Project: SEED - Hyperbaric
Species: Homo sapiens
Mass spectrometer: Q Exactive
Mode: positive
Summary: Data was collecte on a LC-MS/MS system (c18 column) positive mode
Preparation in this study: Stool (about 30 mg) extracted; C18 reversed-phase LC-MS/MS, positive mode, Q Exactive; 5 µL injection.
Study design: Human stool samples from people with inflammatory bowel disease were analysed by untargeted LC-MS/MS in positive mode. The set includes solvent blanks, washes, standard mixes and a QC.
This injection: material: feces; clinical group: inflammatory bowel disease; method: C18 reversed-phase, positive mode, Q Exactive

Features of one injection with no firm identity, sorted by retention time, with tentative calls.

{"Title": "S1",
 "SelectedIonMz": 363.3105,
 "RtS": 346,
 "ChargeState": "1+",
 "ions": {"51.9283": 1.1,"55.0547": [16.5, "C4H7+"],"57.0704": [8.0, "C4H9+"],"62.0857": 1.0,"73.0651": [100.0, "C4H9O+"],"74.0686": 1.4,"78.8869": 1.1,"80.0609": 1.3,"90.9766": 71.1,"110.0551": 1.4,"129.1275": [40.1, "C8H17O+"],"142.9818": 1.4,"158.9640": 33.4,"187.8380": 1.5,"226.9523": 5.6,"254.9055": 1.4,"281.2089": 1.3,"283.1562": 1.3}}
Call: Tentative composition C20H43O5+. Estimated probability 0.74.
Candidates for C20H42O5 [M+H]+, with the chance of each: 6-[4-[4-(6-hydroxyhexoxy)butoxy]butoxy]hexan-1-ol, OCCCCCCOCCCCOCCCCOCCCCCCO, p=0.09; 1-ethoxy-4-[4-[4-(4-ethoxybutoxy)butoxy]butoxy]butane, CCOCCCCOCCCCOCCCCOCCCCOCC, p=0.08; 4-[4-[4-(4-butoxybutoxy)butoxy]butoxy]butan-1-ol, CCCCOCCCCOCCCCOCCCCOCCCCO, p=0.06; 3,6,9,12-Tetraoxatetracosan-1-ol, CCCCCCCCCCCCOCCOCCOCCOCCO, p=0.05; something else, p=0.72

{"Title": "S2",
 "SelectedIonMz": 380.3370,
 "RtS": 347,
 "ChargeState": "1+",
 "ions": {"55.0548": [9.2, "C4H7+"],"73.0650": [100.0, "C4H9O+"],"81.0699": [12.7, "C6H9+"],"85.9967": 9.9,"90.9766": 19.7,"113.0587": 11.0,"129.1276": [66.5, "C8H17O+"],"247.7785": 10.9}}
Call: Tentative composition C20H46NO5+. This ion alone may not settle the call. Estimated probability 0.68.

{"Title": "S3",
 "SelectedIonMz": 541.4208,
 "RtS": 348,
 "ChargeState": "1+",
 "ions": {"81.0700": [11.3, "C6H9+"],"83.0856": [7.3, "C6H11+"],"97.1011": [5.6, "C7H13+"],"107.0854": [5.5, "C8H11+"],"110.0602": [7.2, "C6H8NO+"],"121.1011": [6.3, "C9H13+"],"163.1483": [33.0, "C12H19+"],"181.1588": [38.1, "C12H21O+"],"198.1852": [100.0, "C12H24NO+"],"199.1689": [10.9, "C12H23O2+"],"216.1959": [10.0, "C12H26NO2+"],"262.2169": [6.5, "C17H28NO+"],"264.2314": [11.5, "C17H30NO+"],"280.2263": [11.2, "C17H30NO2+"],"298.2382": [13.4, "C17H32NO3+"],"307.2372": [41.5, "C18H31N2O2+"],"308.2205": 56.0,"326.2322": [26.4, "C18H32NO4+"],"495.3075": 7.6,"523.4108": [39.6, "C30H55N2O5+ (H2O lost)"],"524.4138": 7.2,"541.4214": [30.9, "C30H57N2O6+ (precursor)"]}}
Call: [M+H]+ of C30H56N2O6; probably O=C(O)CCCCCCCCCCCNC(=O)CCCCC(=O)NCCCCCCCCCCCC(=O)O or a near isomer. Estimated probability 0.74.
Candidates for C30H56N2O6 [M+H]+, with the chance of each: O=C(O)CCCCCCCCCCCNC(=O)CCCCC(=O)NCCCCCCCCCCCC(=O)O, p=0.74; something else, p=0.26
